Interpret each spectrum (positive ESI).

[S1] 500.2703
strong (>30%): 162.0552 [C9H8NO2+] 208.0608 [C10H10NO4+] 210.0915 [C14H12NO+] 238.0864 [C15H12NO2+]
medium (5-30%): 81.0706 [C6H9+] 86.0973 95.0862 [C7H11+] 182.0969 [C13H12N+] 190.0501 [C10H8NO3+] 275.2007 [C18H27O2+] 293.2114 [C18H29O3+] 295.1809 323.1755
weak (<5%): 128.0714 228.1027 [C14H14NO2+] 256.0980 [C15H14NO3+] 351.1718 418.3308
What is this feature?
Ion formula probably C21H42NO12+. The call may need more than this one scan. It comes off at 7.4 min.

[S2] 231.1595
strong (>30%): 135.1170 [C10H15+] 153.1276 [C10H17O+] 231.1593 [C12H23O4+ (precursor)]
medium (5-30%): 79.0549 [C6H7+] 81.0706 [C6H9+] 83.0862 [C6H11+] 93.0704 [C7H9+] 95.0861 [C7H11+] 97.0654 [C6H9O+] 107.0860 [C8H11+] 109.1015 [C8H13+] 111.0810 [C7H11O+] 111.1172 [C8H15+] 121.1015 [C9H13+] 145.1014 [C11H13+] 163.1119 [C11H15O+] 181.1223 [C11H17O2+] 185.1536 [C11H21O2+]
weak (<5%): 85.0655 [C5H9O+] 217.1436 [C11H21O4+]
Which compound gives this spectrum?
Tentatively 11-methoxy-11-oxoundecanoic acid, COC(=O)CCCCCCCCCC(=O)O or a related isomer (C12H22O4, [M+H]+). It comes off at 7.4 min.
Ranked candidates for C12H22O4 [M+H]+: 11-methoxy-11-oxoundecanoic acid, COC(=O)CCCCCCCCCC(=O)O 17%; Dodecanedioic acid, O=C(O)CCCCCCCCCCC(=O)O 13%; none of these 70%

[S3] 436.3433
strong (>30%): 175.1120 [C12H15O+] 400.3216 [C26H42NO2+]
medium (5-30%): 81.0705 [C6H9+] 95.0863 [C7H11+] 107.0862 [C8H11+] 109.1021 [C8H13+] 112.0512 121.1016 [C9H13+] 125.0970 [C8H13O+] 126.9444 133.1019 [C10H13+] 135.0807 [C9H11O+] 135.1172 [C10H15+] 144.0811 [C10H10N+] 144.1024 [C7H14NO2+] 147.1172 [C11H15+] 161.0969 [C11H13O+] 161.1330 [C12H17+] 189.1283 [C13H17O+] 215.1801 [C16H23+] 321.2570 [C24H33+] 339.2689 [C24H35O+] 395.2183 418.3330 [C26H44NO3+]
weak (<5%): 105.0707 [C8H9+] 119.0863 [C9H11+] 159.1173 [C12H15+] 173.1187 211.1489 [C16H19+] 332.2271 340.1953 401.2698
Identity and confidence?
Ion formula probably C26H46NO4+. A better scan would help confirm this. It comes off at 7.5 min.
Ranked candidates for C26H45NO4 [M+H]+: CC(CCC(=O)OCCN)C1CCC2C3CCC4CC(O)CCC4(C)C3CC(O)C12C (in silico) 13%; none of these 87%

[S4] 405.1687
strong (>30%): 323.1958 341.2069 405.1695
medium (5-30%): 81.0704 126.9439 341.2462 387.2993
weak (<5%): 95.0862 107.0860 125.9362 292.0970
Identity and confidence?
Candidate ion formulas, none certain: C17H29N2O7S+ (score 0.12, explains 74%). Fragments with one fitting formula: 81.0704 C6H9+. It comes off at 7.5 min.

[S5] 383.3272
strong (>30%): 301.2141 348.2899 [C22H38NO2+] 365.3166 [C22H41N2O2+] 383.3274 [C22H43N2O3+ (precursor)]
medium (5-30%): 79.0549 [C6H7+] 81.0705 [C6H9+] 83.0860 [C6H11+] 91.0548 [C7H7+] 93.0704 [C7H9+] 95.0861 [C7H11+] 105.0706 [C8H9+] 107.0858 [C8H11+] 109.1018 [C8H13+] 119.0861 [C9H11+] 133.1017 [C10H13+] 135.1171 [C10H15+] 149.1325 [C11H17+] 161.1328 [C12H17+] 231.2096 259.2056 267.2322 [C17H31O2+] 319.2241 330.2801 [C22H36NO+] 365.2325 366.3012 [C22H40NO3+]
weak (<5%): 98.0604 [C5H8NO+] 99.0812 [C6H11O+] 121.1016 [C9H13+] 136.1127 [C9H14N+] 145.1015 [C11H13+] 147.0809 [C10H11O+] 147.1174 [C11H15+] 149.0966 [C10H13O+] 175.1488 [C13H19+] 277.2171 347.3059 [C22H39N2O+]
What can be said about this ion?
Ion C22H43N2O3+, likely [M+H]+ of C22H42N2O3; structure open. It comes off at 7.5 min.

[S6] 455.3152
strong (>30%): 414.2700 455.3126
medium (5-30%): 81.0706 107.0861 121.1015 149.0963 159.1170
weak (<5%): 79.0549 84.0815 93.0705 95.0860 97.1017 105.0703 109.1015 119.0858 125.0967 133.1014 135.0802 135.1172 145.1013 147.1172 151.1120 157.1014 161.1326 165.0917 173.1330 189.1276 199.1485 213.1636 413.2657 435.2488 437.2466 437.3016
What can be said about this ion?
Fragments with one fitting formula: 173.1330 C13H17+, 161.1326 C12H17+, 159.1170 C12H15+, 157.1014 C12H13+, 147.1172 C11H15+, 145.1013 C11H13+, 135.1172 C10H15+, 133.1014 C10H13+, 125.0967 C8H13O+, 121.1015 C9H13+, 119.0858 C9H11+, 109.1015 C8H13+, 107.0861 C8H11+, 105.0703 C8H9+, 97.1017 C7H13+, 95.0860 C7H11+, 93.0705 C7H9+, 81.0706 C6H9+. It comes off at 7.6 min.

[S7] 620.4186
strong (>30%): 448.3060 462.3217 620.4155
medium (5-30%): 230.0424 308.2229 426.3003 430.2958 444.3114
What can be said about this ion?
Candidate ion formulas, none certain: C35H58NO8+ (score 0.25, explains 91%). It comes off at 7.6 min.

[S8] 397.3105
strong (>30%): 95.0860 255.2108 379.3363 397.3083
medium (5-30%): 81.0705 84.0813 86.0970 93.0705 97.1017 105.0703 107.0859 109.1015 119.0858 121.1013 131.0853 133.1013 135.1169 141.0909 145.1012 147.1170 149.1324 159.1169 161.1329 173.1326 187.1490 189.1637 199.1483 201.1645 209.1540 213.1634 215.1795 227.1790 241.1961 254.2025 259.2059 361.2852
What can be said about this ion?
Fragments with one fitting formula: 173.1326 C13H17+, 161.1329 C12H17+, 159.1169 C12H15+, 149.1324 C11H17+, 147.1170 C11H15+, 145.1012 C11H13+, 135.1169 C10H15+, 133.1013 C10H13+, 131.0853 C10H11+, 121.1013 C9H13+, 119.0858 C9H11+, 109.1015 C8H13+, 107.0859 C8H11+, 105.0703 C8H9+, 97.1017 C7H13+, 95.0860 C7H11+, 93.0705 C7H9+, 86.0970 C5H12N+, 84.0813 C5H10N+, 81.0705 C6H9+. It comes off at 7.6 min.

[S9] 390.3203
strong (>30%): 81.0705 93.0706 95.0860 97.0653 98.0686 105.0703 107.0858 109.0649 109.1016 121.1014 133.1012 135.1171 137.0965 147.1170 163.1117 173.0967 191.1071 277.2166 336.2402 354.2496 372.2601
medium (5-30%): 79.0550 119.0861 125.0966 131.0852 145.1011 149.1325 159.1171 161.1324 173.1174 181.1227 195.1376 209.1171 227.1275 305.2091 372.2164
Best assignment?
Fragments with one fitting formula: 161.1324 C12H17+, 159.1171 C12H15+, 149.1325 C11H17+, 147.1170 C11H15+, 145.1011 C11H13+, 137.0965 C9H13O+, 135.1171 C10H15+, 133.1012 C10H13+, 131.0852 C10H11+, 125.0966 C8H13O+, 121.1014 C9H13+, 119.0861 C9H11+, 109.1016 C8H13+, 107.0858 C8H11+, 105.0703 C8H9+, 97.0653 C6H9O+, 95.0860 C7H11+, 93.0706 C7H9+, 81.0705 C6H9+, 79.0550 C6H7+. It comes off at 7.6 min.

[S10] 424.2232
strong (>30%): 84.0814 [C5H10N+] 120.0811 [C8H10N+] 148.0758 [C9H10NO+] 186.1279 [C13H16N+] 231.1493 [C14H19N2O+] 277.1547 [C15H21N2O3+] 333.1962 [C22H25N2O+] 379.2018 [C23H27N2O3+]
medium (5-30%): 86.0970 [C5H12N+] 103.0547 [C8H7+] 105.0703 [C8H9+] 130.0653 [C9H8N+] 166.0862 [C9H12NO2+] 214.1227 [C14H16NO+] 222.1279 [C16H16N+] 268.1332 [C17H18NO2+] 424.2234 [C24H30N3O4+ (precursor)]
weak (<5%): 91.0548 [C7H7+] 131.0494 [C9H7O+] 259.1441 [C15H19N2O2+]
What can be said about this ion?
Ion C24H30N3O4+, likely [M+H]+ of C24H29N3O4; structure open. Class: Carboxylic acids and derivatives. It comes off at 7.8 min.

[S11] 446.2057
strong (>30%): 253.1313 [C14H18N2NaO+] 255.1470 [C14H20N2NaO+] 446.2047 [C24H29N3NaO4+ (precursor)]
medium (5-30%): 109.1016 [C8H13+] 150.0778 188.0682 [C9H11NNaO2+] 299.1367 [C15H20N2NaO3+]
weak (<5%): 81.0705 [C6H9+] 83.0862 [C6H11+] 95.0861 [C7H11+] 107.0859 [C8H11+] 125.0963 [C8H13O+] 134.0271 139.0755 [C8H11O2+] 142.0630 [C8H9NNa+] 155.1068 [C9H15O2+] 163.1118 [C11H15O+] 173.1182 [C9H17O3+] 187.1330 [C10H19O3+] 191.1067 [C12H15O2+] 227.1268 229.1430 [C12H21O4+] 254.1155 281.1251 [C15H18N2NaO2+] 283.1409 [C15H20N2NaO2+] 307.2270
What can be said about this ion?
Ion C24H29N3NaO4+, likely [M+Na]+ of C24H29N3O4; structure open. Class: Carboxylic acids and derivatives. It comes off at 7.8 min.

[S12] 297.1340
strong (>30%): 133.0650 [C9H9O+]
medium (5-30%): 81.0706 [C6H9+] 95.0861 [C7H11+] 215.1194 224.1245 232.9284 233.1302 250.9390 279.2315
weak (<5%): 109.1017 [C8H13+]
Best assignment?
Ion C15H21O6+, likely [M+H]+ of C15H20O6; structure open. A better scan would help confirm this. It comes off at 7.9 min.

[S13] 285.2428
strong (>30%): 81.0706 [C6H9+] 83.0862 [C6H11+] 93.0705 [C7H9+] 95.0861 [C7H11+] 97.1017 [C7H13+] 107.0860 [C8H11+] 109.1016 [C8H13+] 111.1173 [C8H15+] 121.1015 [C9H13+] 133.1014 [C10H13+] 135.1170 [C10H15+] 147.1170 [C11H15+] 161.1326 217.1953 [C16H25+] 235.2058 [C16H27O+]
medium (5-30%): 79.0550 [C6H7+] 91.0549 [C7H7+] 97.0654 [C6H9O+] 99.0809 [C6H11O+] 105.0704 [C8H9+] 111.0809 [C7H11O+] 119.0858 [C9H11+] 123.1171 [C9H15+] 125.0964 [C8H13O+] 137.0962 [C9H13O+] 137.1328 [C10H17+] 139.1120 [C9H15O+] 149.1328 [C11H17+] 151.1118 [C10H15O+] 151.1483 [C11H19+] 153.1275 [C10H17O+] 165.1277 175.1483 179.1437 193.1952 [C14H25+] 253.2165 [C16H29O2+]
Best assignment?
Ion formula C17H33O3+; adduct and structure open. Class: Fatty Acyls. It comes off at 7.9 min.

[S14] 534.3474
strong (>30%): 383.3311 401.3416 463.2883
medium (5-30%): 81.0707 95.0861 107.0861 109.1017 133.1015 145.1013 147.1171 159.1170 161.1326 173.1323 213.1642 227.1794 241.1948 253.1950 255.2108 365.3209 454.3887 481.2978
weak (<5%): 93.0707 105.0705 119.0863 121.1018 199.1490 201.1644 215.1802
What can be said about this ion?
Ion C27H52NO7S+, likely [M+NH4]+ of C27H48O7S; structure open. It comes off at 7.9 min.

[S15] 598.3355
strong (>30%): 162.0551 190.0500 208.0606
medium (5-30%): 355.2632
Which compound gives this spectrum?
Candidate ion formulas, none certain: C27H53NO11P+ (score 0.62, explains 100%); C34H48NO8+ (score 0.10, explains 100%). If right, neutral C27H52NO11P, [M+H]+. Assuming C27H53NO11P+: fragment formulas: 208.0606 C10H10NO4+, 190.0500 C10H8NO3+, 162.0551 C9H8NO2+. It comes off at 7.9 min.

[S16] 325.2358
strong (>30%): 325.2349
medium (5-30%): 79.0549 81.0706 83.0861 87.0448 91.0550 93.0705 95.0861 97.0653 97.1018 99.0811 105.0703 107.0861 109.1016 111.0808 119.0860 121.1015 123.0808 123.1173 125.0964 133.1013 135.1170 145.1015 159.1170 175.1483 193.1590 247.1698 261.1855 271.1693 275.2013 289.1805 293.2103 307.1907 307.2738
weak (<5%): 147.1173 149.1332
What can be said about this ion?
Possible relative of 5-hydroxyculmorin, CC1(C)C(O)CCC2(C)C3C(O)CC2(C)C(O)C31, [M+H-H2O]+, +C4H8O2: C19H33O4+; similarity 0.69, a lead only. Candidate ion formulas, none certain: C19H33O4+ (score 0.83, explains 90%). If right, neutral C19H32O4, [M+H]+. Assuming C19H33O4+: fragment formulas: 293.2103 C18H29O3+, 275.2013 C18H27O2+, 261.1855 C17H25O2+, 247.1698 C16H23O2+, 193.1590 C13H21O+, 175.1483 C13H19+, 159.1170 C12H15+, 149.1332 C11H17+, 147.1173 C11H15+, 145.1015 C11H13+, 135.1170 C10H15+, 133.1013 C10H13+, 125.0964 C8H13O+, 123.1173 C9H15+, 123.0808 C8H11O+, 121.1015 C9H13+, 119.0860 C9H11+, 111.0808 C7H11O+, 109.1016 C8H13+, 107.0861 C8H11+, 105.0703 C8H9+, 99.0811 C6H11O+, 97.1018 C7H13+, 97.0653 C6H9O+, 95.0861 C7H11+, 93.0705 C7H9+, 91.0550 C7H7+, 87.0448 C4H7O2+, 83.0861 C6H11+, 81.0706 C6H9+, 79.0549 C6H7+. Precursor loses CH4O to 293.2103. It comes off at 7.9 min.

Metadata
Organism: Mus musculus
Mass spectrometer: Q Exactive
Study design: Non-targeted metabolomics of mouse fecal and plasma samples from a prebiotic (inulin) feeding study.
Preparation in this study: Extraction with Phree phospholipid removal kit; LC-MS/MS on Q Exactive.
Material: feces
Extract: Phree phospholipid removal kit
Treatment: inulin prebiotic
Data set: Plasma and Fecal Samples
Repository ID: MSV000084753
